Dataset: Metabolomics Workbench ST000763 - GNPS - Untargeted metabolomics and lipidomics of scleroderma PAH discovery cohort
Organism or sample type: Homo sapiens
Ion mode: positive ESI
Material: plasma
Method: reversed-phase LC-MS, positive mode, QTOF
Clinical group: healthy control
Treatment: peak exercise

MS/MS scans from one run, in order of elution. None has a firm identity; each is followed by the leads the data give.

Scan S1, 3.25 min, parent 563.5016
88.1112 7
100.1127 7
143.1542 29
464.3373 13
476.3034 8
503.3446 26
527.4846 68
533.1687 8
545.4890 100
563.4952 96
Precursor loses H2O to 545.4890. Small ions: 143.1542 C8H19N2+, 100.1127 C6H14N+, 88.1112 C5H14N+.

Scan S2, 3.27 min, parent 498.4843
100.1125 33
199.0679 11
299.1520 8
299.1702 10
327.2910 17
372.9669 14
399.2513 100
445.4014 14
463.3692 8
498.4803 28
Small ions: 100.1125 C6H14N+.

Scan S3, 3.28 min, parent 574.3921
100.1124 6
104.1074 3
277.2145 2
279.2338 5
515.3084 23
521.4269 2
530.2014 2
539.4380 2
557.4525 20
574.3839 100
Small ions: 104.1074 C5H14NO+, 100.1124 C6H14N+.

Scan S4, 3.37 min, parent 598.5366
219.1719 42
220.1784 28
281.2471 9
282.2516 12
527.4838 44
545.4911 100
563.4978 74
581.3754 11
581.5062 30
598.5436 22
Precursor loses H2O + NH3 to 563.4978.

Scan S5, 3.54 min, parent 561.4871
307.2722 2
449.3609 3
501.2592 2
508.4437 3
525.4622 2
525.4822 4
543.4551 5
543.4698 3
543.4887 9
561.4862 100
Tentative composition C36H65O4+. The call may need more than this one scan.

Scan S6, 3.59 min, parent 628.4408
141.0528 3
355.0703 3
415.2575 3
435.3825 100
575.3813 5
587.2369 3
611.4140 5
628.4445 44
No confident match or formula.

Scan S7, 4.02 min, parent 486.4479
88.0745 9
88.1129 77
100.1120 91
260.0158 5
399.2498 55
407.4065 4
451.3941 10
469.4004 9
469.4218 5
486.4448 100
Small ions: 100.1120 C6H14N+, 88.1129 C5H14N+.

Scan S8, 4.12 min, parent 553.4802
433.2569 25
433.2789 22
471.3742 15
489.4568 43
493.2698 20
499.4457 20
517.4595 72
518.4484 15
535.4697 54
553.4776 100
Precursor loses H2O to 535.4697, 2 H2O to 517.4595.

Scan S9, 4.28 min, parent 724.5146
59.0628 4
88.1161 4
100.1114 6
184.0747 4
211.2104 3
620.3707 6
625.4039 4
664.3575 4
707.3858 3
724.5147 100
Small ions: 100.1114 C6H14N+.

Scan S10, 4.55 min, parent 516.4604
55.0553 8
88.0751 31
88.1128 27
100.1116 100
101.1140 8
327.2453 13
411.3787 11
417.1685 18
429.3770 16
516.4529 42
Formula candidates: C30H62NO5+ 0.50. Small ions: 100.1116 C6H14N+, 88.1128 C5H14N+, 88.0751 C4H10NO+, 55.0553 C4H7+.

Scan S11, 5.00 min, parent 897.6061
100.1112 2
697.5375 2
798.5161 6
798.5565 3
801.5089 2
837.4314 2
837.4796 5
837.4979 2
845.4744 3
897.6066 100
Small ions: 100.1112 C6H14N+.

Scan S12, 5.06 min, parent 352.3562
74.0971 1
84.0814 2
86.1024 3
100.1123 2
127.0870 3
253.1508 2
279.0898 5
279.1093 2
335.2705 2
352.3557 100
Small ions: 127.0870 C6H11N2O+, 100.1123 C6H14N+, 84.0814 C5H10N+, 74.0971 C4H12N+. Possible markers: 84.0814 (lysine or pipecolate immonium).

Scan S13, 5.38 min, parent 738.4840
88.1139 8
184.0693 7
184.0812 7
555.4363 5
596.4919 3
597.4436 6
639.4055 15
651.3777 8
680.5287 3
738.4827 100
Unassigned.

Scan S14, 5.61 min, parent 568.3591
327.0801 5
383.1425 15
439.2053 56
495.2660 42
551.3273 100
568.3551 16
C34H51NO4P+; most likely C34H47O4P as [M+NH4]+. No structure assigned. (p = 0.90).
Candidates for C34H47O4P [M+NH4]+, with the chance of each: bis(2,4-ditert-butylphenyl) phenyl phosphate, CC(C)(C)c1ccc(OP(=O)(Oc2ccccc2)Oc2ccc(C(C)(C)C)cc2C(C)(C)C)c(C(C)(C)C)c1, p=0.22; CC(C)(C)c1ccc(OP(=O)(Oc2ccc(C(C)(C)C)cc2)Oc2ccc(C(C)(C)C)cc2C(C)(C)C)cc1 (in silico), p=0.12; something else, p=0.66
Assigned peaks: 327.0801: C18H16O4P+; 383.1425: C22H24O4P+; 439.2053: C26H32O4P+; 495.2660: C30H40O4P+ loss of C4H11N; 551.3273: C34H48O4P+ loss of NH3; 568.3551: C34H51NO4P+ (precursor)

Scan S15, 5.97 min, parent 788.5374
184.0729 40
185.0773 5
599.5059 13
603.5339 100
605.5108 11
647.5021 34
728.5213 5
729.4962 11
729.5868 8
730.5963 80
A weak lead: PS 36:2, C42H78NO10P, [M+H]+. This scan alone may not settle the call. (p = 0.60).
Assigned peaks: 184.0729: C5H15NO4P+; 599.5059: C39H67O4+; 603.5339: C39H71O4+; 605.5108: C38H69O5+; 647.5021: C36H72O7P+; 728.5213: C40H75NO8P+ loss of C2H4O2; 729.4962: C39H72NO9P+•

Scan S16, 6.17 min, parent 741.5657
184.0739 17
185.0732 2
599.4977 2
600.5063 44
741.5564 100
Tentative composition C42H79NO7P+. The selected precursor is its M+1 isotope peak. (p = 0.79)

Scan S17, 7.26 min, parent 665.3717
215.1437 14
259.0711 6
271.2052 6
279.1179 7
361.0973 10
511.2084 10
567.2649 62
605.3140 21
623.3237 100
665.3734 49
Precursor loses C3H6 to 623.3237.

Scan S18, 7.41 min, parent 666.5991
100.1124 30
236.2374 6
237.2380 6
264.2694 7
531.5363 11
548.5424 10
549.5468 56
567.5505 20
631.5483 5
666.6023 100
Tentative composition C41H80NO5+. This scan alone may not settle the call. (p = 0.65).
Assigned peaks: 236.2374: C16H30N+; 264.2694: C18H34N+; 548.5424: C36H70NO2+; 567.5505: C40H71O+ loss of CH9NO4; 666.6023: C41H80NO5+ (precursor)

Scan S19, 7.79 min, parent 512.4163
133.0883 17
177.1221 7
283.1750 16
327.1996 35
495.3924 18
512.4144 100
Tentative composition C26H58NO8+. (p = 0.82).
Assigned peaks: 283.1750: C12H27O7+; 327.1996: C14H31O8+; 495.3924: C26H55O8+ loss of NH3; 512.4144: C26H58NO8+ (precursor)

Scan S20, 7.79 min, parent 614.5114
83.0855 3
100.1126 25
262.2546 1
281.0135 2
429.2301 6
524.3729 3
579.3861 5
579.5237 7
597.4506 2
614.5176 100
Small ions: 100.1126 C6H14N+, 83.0855 C6H11+.

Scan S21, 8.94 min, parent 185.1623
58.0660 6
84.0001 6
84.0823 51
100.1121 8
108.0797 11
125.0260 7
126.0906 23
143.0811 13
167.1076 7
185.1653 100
No annotation.

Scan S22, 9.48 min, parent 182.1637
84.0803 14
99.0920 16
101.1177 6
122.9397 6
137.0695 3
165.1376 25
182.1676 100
Precursor loses NH3 to 165.1376. Small ions: 99.0920 C5H11N2+, 84.0803 C5H10N+. Possible markers: 84.0803 (lysine or pipecolate immonium).

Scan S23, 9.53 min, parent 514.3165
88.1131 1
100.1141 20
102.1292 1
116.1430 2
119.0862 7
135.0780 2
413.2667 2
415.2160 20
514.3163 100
Small ions: 119.0862 C9H11+, 116.1430 C7H18N+.

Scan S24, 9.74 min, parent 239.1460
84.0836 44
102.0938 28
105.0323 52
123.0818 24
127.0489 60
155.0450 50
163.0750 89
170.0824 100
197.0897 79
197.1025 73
No confident match or formula.

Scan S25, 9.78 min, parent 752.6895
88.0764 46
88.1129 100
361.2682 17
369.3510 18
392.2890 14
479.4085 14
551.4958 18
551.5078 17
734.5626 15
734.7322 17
Small ions: 88.1129 C5H14N+, 88.0764 C4H10NO+.

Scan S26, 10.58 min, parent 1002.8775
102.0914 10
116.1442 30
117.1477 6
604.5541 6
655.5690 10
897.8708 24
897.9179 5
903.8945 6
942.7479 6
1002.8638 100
Small ions: 116.1442 C7H18N+.

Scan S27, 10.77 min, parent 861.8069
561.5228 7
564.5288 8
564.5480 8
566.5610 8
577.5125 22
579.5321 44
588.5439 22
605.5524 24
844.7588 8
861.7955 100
Tentative composition C55H106NO5+.

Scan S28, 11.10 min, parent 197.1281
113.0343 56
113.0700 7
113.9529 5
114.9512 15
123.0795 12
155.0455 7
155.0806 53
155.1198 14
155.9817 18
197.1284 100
C10H17N2O2+; most likely C10H16N2O2 as [M+H]+. No structure assigned. (p = 0.84).
Assigned peaks: 113.0343: C4H5N2O2+ loss of C6H12; 113.0700: C5H9N2O+ loss of C5H8O; 123.0795: C8H11O+ loss of C2H6N2O; 155.0806: C7H11N2O2+ loss of C3H6; 197.1284: C10H17N2O2+ (precursor)

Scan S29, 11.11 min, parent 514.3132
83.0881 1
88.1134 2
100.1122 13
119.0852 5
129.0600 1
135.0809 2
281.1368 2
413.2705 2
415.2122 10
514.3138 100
Formula candidates: C30H44NO6+ 0.14. Small ions: 135.0809 C9H11O+, 119.0852 C9H11+, 100.1122 C6H14N+.

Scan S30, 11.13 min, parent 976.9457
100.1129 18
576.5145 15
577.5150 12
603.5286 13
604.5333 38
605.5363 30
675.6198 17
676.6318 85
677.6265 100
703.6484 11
Small ions: 100.1129 C6H14N+.

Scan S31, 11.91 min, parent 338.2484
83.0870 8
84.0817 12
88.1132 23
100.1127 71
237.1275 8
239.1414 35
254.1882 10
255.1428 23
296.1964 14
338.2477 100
Small ions: 100.1127 C6H14N+, 84.0817 C5H10N+. Possible markers: 84.0817 (lysine or pipecolate immonium).

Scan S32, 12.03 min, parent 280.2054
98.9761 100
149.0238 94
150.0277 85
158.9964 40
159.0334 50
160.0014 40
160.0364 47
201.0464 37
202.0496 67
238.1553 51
Unknown.

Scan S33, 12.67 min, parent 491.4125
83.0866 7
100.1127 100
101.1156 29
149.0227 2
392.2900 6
Small ions: 100.1127 C6H14N+, 83.0866 C6H11+.

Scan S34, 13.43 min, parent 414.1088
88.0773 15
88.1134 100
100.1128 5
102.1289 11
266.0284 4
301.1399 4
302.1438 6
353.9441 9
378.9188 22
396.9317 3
Small ions: 102.1289 C6H16N+, 100.1128 C6H14N+.
